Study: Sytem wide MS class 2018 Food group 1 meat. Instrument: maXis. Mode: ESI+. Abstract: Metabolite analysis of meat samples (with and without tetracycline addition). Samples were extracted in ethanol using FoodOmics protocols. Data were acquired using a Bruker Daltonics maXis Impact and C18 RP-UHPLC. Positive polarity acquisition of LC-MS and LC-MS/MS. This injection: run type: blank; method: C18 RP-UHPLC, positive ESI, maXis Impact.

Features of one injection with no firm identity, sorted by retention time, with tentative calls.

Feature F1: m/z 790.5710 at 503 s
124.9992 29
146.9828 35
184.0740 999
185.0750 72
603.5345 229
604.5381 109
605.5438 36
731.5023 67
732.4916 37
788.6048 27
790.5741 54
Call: Tentative composition C44H82NNaO7P+. Another ion of the same compound would help confirm this.

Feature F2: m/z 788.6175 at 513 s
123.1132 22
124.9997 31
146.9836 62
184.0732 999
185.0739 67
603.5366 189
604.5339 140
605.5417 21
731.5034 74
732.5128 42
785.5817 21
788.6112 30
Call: Likely the lipid PC 36:1 (C44H86NO8P, [M+H]+).

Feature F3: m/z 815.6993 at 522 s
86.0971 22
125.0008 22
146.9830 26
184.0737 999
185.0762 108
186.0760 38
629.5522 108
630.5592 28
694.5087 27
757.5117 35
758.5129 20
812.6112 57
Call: C47H96N2O6P+; most likely C47H95N2O6P as [M+H]+. No structure assigned. This scan alone may not settle the call.

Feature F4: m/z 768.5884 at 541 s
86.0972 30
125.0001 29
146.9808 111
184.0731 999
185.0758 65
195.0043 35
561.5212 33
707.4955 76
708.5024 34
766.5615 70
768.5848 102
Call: Tentatively the lipid PC O-36:4 (C44H82NO7P, [M+H]+). This scan alone may not settle the call.

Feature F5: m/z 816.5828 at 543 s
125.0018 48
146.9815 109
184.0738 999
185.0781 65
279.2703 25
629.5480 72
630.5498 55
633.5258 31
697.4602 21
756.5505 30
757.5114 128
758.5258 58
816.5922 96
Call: Neutral losses: C3H9N to 757.5114. Tentative composition C46H84NNaO7P+.

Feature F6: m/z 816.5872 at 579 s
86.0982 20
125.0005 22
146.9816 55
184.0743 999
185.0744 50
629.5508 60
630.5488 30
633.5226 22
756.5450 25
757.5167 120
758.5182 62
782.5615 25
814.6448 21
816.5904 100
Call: Neutral losses: C3H9N to 757.5167. Tentative composition C46H84NNaO7P+. Likely class: Glycerophospholipids.

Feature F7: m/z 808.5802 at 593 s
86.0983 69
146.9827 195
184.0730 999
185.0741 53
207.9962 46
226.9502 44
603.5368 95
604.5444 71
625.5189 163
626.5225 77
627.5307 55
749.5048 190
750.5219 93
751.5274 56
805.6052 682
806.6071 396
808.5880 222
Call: Neutral losses: C3H9N to 749.5048. Tentative composition C44H84NNaO8P+. Another ion of the same compound would help confirm this.

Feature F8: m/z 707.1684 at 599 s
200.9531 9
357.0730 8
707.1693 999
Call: Reads as siloxane background ion. This scan alone may not settle the call.

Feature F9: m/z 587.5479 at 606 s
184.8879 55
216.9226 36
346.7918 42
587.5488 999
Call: Reads as inorganic or metal-containing ion. This scan alone may not settle the call.

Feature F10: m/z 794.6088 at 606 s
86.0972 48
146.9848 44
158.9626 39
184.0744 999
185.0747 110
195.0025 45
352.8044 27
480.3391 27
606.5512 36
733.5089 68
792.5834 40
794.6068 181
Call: Tentative composition C46H85NO7P+.

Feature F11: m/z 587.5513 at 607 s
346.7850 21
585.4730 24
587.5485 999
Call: Ion formula C36H72N2NaO2+; adduct and structure open. Another ion of the same compound would help confirm this.

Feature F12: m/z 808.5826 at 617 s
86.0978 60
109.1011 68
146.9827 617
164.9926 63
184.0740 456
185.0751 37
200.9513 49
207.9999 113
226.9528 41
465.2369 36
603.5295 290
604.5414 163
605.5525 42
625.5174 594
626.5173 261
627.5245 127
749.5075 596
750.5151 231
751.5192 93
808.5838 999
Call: Neutral losses: C3H9N to 749.5075. Fragments: 749.5075 C41H75NaO8P+, 605.5525 C39H73O4+, 465.2369 C23H39NaO6P+, 164.9926 C2H7NaO5P+, 109.1011 C8H13+. Ion formula C44H84NNaO8P+; adduct and structure open. Likely class: Glycerophospholipids.

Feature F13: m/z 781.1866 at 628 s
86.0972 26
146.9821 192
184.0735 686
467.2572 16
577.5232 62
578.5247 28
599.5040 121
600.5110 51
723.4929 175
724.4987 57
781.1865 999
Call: Reads as siloxane background ion. This scan alone may not settle the call.

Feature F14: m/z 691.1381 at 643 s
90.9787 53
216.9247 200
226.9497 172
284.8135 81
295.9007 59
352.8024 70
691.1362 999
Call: Reads as inorganic or metal-containing ion.

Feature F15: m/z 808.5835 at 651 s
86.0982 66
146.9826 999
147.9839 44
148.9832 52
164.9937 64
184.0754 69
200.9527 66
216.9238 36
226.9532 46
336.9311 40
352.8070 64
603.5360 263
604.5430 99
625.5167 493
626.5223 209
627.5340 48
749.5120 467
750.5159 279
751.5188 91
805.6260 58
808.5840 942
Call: Neutral losses: C3H9N to 749.5120. C44H84NNaO8P+; most likely C44H84NO8P as [M+Na]+. No structure assigned. Likely class: Glycerophospholipids.

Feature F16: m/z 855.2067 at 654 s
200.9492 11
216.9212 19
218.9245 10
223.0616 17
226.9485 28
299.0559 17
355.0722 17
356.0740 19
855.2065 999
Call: Reads as siloxane background ion. This scan alone may not settle the call.

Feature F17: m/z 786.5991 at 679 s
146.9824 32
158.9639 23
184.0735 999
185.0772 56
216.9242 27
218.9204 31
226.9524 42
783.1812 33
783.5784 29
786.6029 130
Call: Tentative composition C44H85NO8P+. This scan alone may not settle the call.

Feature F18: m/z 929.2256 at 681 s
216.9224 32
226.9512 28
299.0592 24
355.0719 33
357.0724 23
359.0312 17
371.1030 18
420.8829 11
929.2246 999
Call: Reads as siloxane background ion. This scan alone may not settle the call.

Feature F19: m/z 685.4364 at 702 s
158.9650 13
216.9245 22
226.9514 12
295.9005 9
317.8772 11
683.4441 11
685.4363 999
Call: Ion formula C42H63NaO4P+; adduct and structure open. Another ion of the same compound would help confirm this.
